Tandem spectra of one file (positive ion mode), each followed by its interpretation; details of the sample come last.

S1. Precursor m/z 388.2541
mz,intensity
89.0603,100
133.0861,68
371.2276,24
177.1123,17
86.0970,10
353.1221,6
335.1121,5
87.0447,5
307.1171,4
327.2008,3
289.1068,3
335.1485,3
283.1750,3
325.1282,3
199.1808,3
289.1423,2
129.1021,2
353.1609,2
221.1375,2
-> Tentatively Octaethylene glycol, OCCOCCOCCOCCOCCOCCOCCOCCO (C16H34O9, [M+NH4]+). Observed at 3.8 min.
Structure candidates for C16H34O9 [M+NH4]+, most likely first: 54% Octaethylene glycol, OCCOCCOCCOCCOCCOCCOCCOCCO; 46% other
Peak formulas, by exact mass: 371.2276 C16H35O9+ (loss of NH3); 177.1123 C8H17O4+; 89.0603 C4H9O2+; 87.0447 C4H7O2+

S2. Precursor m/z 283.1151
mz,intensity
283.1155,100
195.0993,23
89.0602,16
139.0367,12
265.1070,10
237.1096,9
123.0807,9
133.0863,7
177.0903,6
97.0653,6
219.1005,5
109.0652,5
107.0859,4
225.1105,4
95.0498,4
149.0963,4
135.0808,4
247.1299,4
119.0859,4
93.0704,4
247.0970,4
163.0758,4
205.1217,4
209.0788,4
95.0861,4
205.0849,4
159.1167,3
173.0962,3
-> Ion C12H20NaO6+, likely [M+Na]+ of C12H20O6; structure open. Observed at 3.8 min.
Peak formulas, by exact mass: 283.1155 precursor; 237.1096 C11H18NaO4+ (loss of CH2O2); 225.1105 C10H18NaO4+ (loss of C2H2O2); 219.1005 C11H16NaO3+ (loss of CH2O2 + H2O); 209.0788 C9H14NaO4+ (loss of C3H6O2); 205.0849 C10H14NaO3+ (loss of C2H6O3); 195.0993 C9H16NaO3+ (loss of C3H4O3); 163.0758 C10H11O2+; 139.0367 C5H8NaO3+; 119.0859 C9H11+; 109.0652 C7H9O+; 107.0859 C8H11+; 97.0653 C6H9O+; 95.0861 C7H11+; 95.0498 C6H7O+; 93.0704 C7H9+; 89.0602 C4H9O2+

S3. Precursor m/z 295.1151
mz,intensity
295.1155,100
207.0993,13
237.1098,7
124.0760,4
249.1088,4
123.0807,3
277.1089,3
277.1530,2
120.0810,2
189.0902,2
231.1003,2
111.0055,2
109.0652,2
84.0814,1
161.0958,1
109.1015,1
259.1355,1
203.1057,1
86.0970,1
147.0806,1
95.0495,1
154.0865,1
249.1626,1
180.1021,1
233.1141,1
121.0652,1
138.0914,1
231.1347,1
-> Neutral losses: CH2O2 + H2O to 231.1003. Low-mass fragments fit 154.0865 C8H12NO2+, 138.0914 C8H12NO+, 124.0760 C7H10NO+, 121.0652 C8H9O+, 120.0810 C8H10N+, 109.1015 C8H13+, 109.0652 C7H9O+, 95.0495 C6H7O+, 86.0970 C5H12N+, 84.0814 C5H10N+. Commonly read as 120.0810 (phenylalanine immonium), though other structures fit. No confident formula. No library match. Observed at 3.8 min.

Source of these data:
Source given for the study: environmental samples
Instrument: Q Exactive
This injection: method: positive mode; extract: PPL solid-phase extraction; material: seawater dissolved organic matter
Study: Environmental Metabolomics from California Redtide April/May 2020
